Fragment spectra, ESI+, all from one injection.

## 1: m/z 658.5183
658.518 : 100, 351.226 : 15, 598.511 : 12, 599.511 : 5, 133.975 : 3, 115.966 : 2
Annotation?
Likely inorganic or metal-containing ion. Confidence 0.65. Observed at 11.4 min.

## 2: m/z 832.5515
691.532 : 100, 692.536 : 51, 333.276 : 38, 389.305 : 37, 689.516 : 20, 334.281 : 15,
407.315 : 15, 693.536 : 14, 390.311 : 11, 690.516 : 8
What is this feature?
Best ion formula, uncertain: C47H79NO9P+. Confidence 0.74. Observed at 10.8 min.

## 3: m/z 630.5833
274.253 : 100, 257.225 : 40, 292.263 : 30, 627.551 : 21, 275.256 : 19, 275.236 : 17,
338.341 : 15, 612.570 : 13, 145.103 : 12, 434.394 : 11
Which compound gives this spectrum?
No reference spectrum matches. No formula scored well. Observed at 12.2 min.

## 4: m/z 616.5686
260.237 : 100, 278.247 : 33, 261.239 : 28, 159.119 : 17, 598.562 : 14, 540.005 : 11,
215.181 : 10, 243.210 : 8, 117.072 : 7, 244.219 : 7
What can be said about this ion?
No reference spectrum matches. Candidate ion formulas, none certain: C40H74NO3+ (score 0.58, explains 49%); C37H78NO3S+ (score 0.11, explains 44%). If right, neutral C40H73NO3, [M+H]+. Observed at 11.9 min.

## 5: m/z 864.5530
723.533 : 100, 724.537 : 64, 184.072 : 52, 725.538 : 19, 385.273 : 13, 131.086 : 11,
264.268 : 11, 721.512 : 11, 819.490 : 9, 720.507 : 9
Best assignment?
Ion formula C51H79NO8P+; adduct and structure open. Class: Glycerophospholipids. Confidence 0.92. Observed at 10.4 min.

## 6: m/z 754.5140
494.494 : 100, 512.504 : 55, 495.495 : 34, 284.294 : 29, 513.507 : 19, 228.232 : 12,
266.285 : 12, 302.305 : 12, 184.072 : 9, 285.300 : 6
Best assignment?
Likely the lipid SHexCer 32:0;O2 (C38H75NO11S, [M+H]+). Confidence 0.72. Observed at 10.9 min.

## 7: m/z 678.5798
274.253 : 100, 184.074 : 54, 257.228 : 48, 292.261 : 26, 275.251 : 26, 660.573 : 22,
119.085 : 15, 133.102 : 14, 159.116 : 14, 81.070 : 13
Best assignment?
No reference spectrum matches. No formula scored well. Fragments with one fitting formula: 119.085 C9H11+, 81.070 C6H9+. Observed at 11.3 min.

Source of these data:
Source given for the study: food metagenome
Instrument: maXis
Study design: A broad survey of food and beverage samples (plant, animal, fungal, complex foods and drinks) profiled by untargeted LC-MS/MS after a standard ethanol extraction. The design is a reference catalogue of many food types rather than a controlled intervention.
Extract: ethanol-water (19:1)
Setting: solid material, frozen
Method: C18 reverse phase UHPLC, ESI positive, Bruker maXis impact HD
Material: Herring_raw
Dataset: GFOP - Food - Beverage - Data set 1
Keywords: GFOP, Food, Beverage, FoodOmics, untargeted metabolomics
